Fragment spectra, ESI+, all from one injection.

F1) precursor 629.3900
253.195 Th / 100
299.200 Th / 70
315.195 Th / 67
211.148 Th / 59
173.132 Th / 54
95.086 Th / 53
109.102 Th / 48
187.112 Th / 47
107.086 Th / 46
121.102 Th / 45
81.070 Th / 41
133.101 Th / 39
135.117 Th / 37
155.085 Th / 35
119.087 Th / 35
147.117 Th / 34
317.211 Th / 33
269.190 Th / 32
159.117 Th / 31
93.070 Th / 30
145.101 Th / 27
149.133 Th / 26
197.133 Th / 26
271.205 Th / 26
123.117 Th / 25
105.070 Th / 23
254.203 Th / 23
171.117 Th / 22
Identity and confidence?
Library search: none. Tentative formulas, best first: C33H57O11+ 0.68. The first would be C33H56O11 as [M+H]+. Assuming C33H57O11+: fragments: 317.211 C20H29O3+, 315.195 C20H27O3+, 299.200 C20H27O2+, 271.205 C19H27O+, 269.190 C19H25O+, 253.195 C19H25+, 211.148 C16H19+, 197.133 C15H17+, 187.112 C13H15O+, 173.132 C13H17+, 171.117 C13H15+, 159.117 C12H15+, 155.085 C12H11+, 149.133 C11H17+, 147.117 C11H15+, 145.101 C11H13+, 135.117 C10H15+, 133.101 C10H13+, 123.117 C9H15+, 109.102 C8H13+, 107.086 C8H11+, 105.070 C8H9+, 95.086 C7H11+, 93.070 C7H9+, 81.070 C6H9+. Retention 5.8 min.

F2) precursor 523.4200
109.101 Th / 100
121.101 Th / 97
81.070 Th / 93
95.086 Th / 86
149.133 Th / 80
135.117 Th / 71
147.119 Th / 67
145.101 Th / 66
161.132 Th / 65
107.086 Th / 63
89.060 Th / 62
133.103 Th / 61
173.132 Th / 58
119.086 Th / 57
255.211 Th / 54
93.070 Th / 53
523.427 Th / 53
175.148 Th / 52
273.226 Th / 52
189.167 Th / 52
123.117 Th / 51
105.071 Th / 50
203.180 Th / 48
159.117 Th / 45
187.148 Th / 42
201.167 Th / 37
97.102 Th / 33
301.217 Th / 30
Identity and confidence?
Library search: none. No confident formula. Fragments with one fitting formula: 173.132 C13H17+, 161.132 C12H17+, 159.117 C12H15+, 149.133 C11H17+, 145.101 C11H13+, 135.117 C10H15+, 123.117 C9H15+, 119.086 C9H11+, 109.101 C8H13+, 107.086 C8H11+, 97.102 C7H13+, 95.086 C7H11+, 93.070 C7H9+, 89.060 C4H9O2+, 81.070 C6H9+. Often a marker: 89.060 (polyethylene glycol unit); isomers are possible. Retention 5.8 min.

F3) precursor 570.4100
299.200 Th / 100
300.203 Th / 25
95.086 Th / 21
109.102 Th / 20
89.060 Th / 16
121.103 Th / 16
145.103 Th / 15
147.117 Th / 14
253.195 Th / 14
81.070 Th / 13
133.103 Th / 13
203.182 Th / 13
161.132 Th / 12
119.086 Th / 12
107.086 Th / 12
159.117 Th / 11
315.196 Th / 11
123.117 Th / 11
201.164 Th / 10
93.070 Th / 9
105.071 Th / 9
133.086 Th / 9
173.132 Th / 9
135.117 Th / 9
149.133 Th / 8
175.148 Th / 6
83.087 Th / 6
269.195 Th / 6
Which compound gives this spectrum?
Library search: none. No confident formula. Fragments with one fitting formula: 173.132 C13H17+, 161.132 C12H17+, 159.117 C12H15+, 149.133 C11H17+, 147.117 C11H15+, 135.117 C10H15+, 133.086 C6H13O3+, 123.117 C9H15+, 119.086 C9H11+, 109.102 C8H13+, 107.086 C8H11+, 95.086 C7H11+, 93.070 C7H9+, 89.060 C4H9O2+, 81.070 C6H9+. Often a marker: 89.060 (polyethylene glycol unit); isomers are possible. Retention 5.9 min.

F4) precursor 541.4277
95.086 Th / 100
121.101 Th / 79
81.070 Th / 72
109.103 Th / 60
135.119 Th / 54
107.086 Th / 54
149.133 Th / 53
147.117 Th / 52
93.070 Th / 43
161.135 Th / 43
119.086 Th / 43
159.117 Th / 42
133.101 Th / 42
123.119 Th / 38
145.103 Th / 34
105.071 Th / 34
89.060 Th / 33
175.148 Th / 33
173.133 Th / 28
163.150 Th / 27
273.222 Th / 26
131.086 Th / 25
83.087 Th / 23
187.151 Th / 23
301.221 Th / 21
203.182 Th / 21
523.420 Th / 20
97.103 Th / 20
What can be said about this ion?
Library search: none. No confident formula. Neutral losses: H2O to 523.420. Fragments with one fitting formula: 173.133 C13H17+, 159.117 C12H15+, 149.133 C11H17+, 147.117 C11H15+, 133.101 C10H13+, 131.086 C10H11+, 119.086 C9H11+, 107.086 C8H11+, 95.086 C7H11+, 93.070 C7H9+, 89.060 C4H9O2+, 81.070 C6H9+. Often a marker: 89.060 (polyethylene glycol unit); isomers are possible. Retention 5.9 min.

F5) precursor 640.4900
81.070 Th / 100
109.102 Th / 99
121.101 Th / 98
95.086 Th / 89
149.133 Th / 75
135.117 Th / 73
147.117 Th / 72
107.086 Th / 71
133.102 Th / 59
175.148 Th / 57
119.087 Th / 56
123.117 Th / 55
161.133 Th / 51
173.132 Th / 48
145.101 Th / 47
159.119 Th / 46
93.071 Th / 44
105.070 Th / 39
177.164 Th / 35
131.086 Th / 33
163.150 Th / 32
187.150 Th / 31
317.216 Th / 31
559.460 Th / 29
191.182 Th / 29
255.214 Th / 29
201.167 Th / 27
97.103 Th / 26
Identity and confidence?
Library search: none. No confident formula. Fragments with one fitting formula: 173.132 C13H17+, 161.133 C12H17+, 149.133 C11H17+, 147.117 C11H15+, 145.101 C11H13+, 135.117 C10H15+, 133.102 C10H13+, 131.086 C10H11+, 123.117 C9H15+, 109.102 C8H13+, 107.086 C8H11+, 105.070 C8H9+, 95.086 C7H11+, 81.070 C6H9+. Retention 5.9 min.

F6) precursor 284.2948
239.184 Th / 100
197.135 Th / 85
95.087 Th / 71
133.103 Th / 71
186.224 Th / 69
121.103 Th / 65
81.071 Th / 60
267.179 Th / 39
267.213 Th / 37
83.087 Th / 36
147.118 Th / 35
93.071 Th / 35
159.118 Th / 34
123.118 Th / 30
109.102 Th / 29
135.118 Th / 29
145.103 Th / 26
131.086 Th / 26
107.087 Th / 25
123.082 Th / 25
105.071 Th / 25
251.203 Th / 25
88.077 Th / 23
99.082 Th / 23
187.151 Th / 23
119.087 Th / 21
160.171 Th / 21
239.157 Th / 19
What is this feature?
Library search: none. No confident formula. Retention 5.9 min.

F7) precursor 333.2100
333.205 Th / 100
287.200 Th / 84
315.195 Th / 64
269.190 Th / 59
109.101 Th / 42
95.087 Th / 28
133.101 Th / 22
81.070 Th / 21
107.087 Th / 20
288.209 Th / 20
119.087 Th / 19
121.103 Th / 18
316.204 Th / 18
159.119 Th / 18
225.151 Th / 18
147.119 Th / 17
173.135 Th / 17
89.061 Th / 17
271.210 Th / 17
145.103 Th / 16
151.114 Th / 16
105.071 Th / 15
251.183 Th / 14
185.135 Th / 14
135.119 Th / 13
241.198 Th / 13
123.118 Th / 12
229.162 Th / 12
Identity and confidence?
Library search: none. No confident formula. Fragments with one fitting formula: 133.101 C10H13+, 109.101 C8H13+, 81.070 C6H9+. Retention 6.0 min.

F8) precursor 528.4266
109.102 Th / 100 [C8H13+]
229.143 Th / 95 [C12H21O4+]
339.289 Th / 89 [C21H39O3+]
95.086 Th / 75 [C7H11+]
81.070 Th / 65 [C6H9+]
493.390 Th / 55 [C30H53O5+]
121.103 Th / 48
149.133 Th / 38 [C11H17+]
83.086 Th / 35 [C6H11+]
135.117 Th / 32 [C10H15+]
123.119 Th / 31
107.086 Th / 30 [C8H11+]
147.119 Th / 28
173.118 Th / 26 [C9H17O3+]
97.102 Th / 26 [C7H13+]
340.293 Th / 25
159.119 Th / 24
119.087 Th / 22
494.401 Th / 20
161.135 Th / 20
133.103 Th / 20
93.071 Th / 20
153.130 Th / 19
111.082 Th / 18
230.150 Th / 18
163.150 Th / 17
528.422 Th / 17 [C30H58NO6+ (precursor)]
175.150 Th / 16
Identity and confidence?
Likely formula C30H54O6 ([M+NH4]+, ion C30H58NO6+). Likely class: Glycerolipids. Retention 6.0 min.

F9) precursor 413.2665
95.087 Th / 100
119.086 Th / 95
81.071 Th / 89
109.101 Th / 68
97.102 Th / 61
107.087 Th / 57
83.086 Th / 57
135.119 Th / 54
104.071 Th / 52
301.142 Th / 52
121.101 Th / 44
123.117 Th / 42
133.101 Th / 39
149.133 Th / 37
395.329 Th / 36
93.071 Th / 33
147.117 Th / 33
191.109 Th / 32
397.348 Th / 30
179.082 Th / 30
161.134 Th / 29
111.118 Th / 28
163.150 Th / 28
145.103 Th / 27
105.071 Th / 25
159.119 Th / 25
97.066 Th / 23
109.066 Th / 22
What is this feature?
Ion formula probably C24H38NaO4+. Retention 6.0 min.

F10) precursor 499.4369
81.070 Th / 100 [C6H9+]
95.086 Th / 80 [C7H11+]
109.103 Th / 67
121.101 Th / 54
123.118 Th / 41
83.086 Th / 38 [C6H11+]
135.117 Th / 38 [C10H15+]
97.103 Th / 36
107.086 Th / 35 [C8H11+]
149.134 Th / 33
93.070 Th / 26 [C7H9+]
191.179 Th / 24 [C14H23+]
133.103 Th / 24
163.150 Th / 22
237.221 Th / 22 [C16H29O+]
209.190 Th / 21 [C14H25O+]
125.098 Th / 21
137.134 Th / 20
463.417 Th / 20 [C30H55O3+]
147.117 Th / 19 [C11H15+]
119.087 Th / 18
161.134 Th / 18
483.392 Th / 16
111.118 Th / 14
145.103 Th / 14
445.413 Th / 13
159.119 Th / 13
219.214 Th / 13
Best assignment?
Likely formula C30H58O5 ([M+H]+, ion C30H59O5+). Retention 6.0 min.

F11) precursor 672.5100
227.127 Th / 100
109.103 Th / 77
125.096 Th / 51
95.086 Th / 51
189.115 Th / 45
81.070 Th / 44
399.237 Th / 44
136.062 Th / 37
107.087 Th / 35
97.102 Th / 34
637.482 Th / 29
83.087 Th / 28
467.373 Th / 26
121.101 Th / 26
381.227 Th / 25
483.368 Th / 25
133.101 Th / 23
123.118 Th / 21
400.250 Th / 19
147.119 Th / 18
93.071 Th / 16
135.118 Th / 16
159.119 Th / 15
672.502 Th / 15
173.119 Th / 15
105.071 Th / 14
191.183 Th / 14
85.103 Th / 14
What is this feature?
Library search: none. No confident formula. Fragments with one fitting formula: 133.101 C10H13+, 97.102 C7H13+, 95.086 C7H11+, 81.070 C6H9+. Retention 6.1 min.

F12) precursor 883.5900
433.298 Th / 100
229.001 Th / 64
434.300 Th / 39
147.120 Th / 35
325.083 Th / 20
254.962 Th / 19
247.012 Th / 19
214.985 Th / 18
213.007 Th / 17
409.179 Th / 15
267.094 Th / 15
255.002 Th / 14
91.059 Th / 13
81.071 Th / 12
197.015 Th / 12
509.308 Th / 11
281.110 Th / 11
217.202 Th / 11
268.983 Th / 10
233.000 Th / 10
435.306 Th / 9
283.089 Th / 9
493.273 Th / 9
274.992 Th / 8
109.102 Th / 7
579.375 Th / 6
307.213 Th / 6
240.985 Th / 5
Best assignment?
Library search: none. No confident formula. Fragments with one fitting formula: 109.102 C8H13+. Retention 6.2 min.

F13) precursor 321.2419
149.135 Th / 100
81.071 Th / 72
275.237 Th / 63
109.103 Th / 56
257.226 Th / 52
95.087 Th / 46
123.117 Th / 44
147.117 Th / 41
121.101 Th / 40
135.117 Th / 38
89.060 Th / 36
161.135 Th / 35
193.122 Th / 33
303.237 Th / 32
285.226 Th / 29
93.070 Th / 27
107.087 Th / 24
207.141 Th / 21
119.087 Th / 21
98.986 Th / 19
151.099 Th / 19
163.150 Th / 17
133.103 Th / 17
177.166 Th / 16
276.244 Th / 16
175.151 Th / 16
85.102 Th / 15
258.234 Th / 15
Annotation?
Likely formula C20H32O3 ([M+H]+, ion C20H33O3+). Retention 6.3 min.

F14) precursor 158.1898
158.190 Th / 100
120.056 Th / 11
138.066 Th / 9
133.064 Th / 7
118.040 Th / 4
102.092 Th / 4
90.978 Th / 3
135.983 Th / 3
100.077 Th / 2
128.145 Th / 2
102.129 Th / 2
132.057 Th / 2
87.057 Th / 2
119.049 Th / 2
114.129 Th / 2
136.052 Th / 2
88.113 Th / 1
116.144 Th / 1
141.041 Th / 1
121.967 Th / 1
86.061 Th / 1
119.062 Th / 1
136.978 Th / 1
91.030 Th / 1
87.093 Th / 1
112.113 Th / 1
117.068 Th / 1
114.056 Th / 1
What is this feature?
Ion formula probably C10H24N+. This scan alone may not settle the call. Retention 6.6 min.

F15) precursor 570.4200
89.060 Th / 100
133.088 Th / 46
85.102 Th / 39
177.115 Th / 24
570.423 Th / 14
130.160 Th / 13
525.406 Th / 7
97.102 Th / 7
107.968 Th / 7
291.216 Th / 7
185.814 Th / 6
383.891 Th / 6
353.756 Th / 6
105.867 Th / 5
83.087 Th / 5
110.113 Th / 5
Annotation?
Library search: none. No confident formula. Fragments with one fitting formula: 130.160 C8H20N+, 89.060 C4H9O2+. Often a marker: 89.060 (polyethylene glycol unit); isomers are possible. Retention 6.8 min.

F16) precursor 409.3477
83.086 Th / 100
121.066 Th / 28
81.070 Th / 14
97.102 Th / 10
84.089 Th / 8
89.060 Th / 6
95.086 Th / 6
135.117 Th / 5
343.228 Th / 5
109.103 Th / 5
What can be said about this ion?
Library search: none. Tentative formulas, best first: C29H45O+ 0.56. Assuming C29H45O+: peaks explained: 135.117 C10H15+, 97.102 C7H13+, 95.086 C7H11+, 83.086 C6H11+, 81.070 C6H9+. Retention 6.9 min.

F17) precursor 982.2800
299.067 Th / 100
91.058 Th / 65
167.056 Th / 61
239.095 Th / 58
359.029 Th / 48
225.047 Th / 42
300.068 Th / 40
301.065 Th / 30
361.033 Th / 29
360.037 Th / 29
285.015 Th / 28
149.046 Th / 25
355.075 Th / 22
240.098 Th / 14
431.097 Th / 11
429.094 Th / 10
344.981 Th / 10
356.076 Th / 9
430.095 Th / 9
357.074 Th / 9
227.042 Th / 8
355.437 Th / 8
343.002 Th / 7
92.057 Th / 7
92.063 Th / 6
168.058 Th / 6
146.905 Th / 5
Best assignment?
Likely siloxane background ion. Retention 6.9 min.

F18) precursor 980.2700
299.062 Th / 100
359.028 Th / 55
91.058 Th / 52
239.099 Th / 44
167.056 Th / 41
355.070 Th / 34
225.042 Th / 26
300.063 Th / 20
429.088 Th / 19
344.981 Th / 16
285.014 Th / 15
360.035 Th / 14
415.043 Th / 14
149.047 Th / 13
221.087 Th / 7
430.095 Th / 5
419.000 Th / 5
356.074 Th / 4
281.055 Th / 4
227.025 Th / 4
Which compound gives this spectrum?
Likely siloxane background ion. Retention 7.1 min.

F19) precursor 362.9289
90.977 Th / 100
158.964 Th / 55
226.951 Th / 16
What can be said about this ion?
Reads as salt cluster ion (C2H9O10SNa6+). Retention 7.4 min.

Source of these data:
Species named by the depositors: Homo sapiens
Acquired on: Q Exactive
Preparation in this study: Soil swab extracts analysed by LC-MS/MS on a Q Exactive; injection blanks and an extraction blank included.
Time: 8 days since placement
Material: soil beneath corpse left hip
Setting: pine forest
Health: post rupture
Treatment: corpse decomposition
Dataset: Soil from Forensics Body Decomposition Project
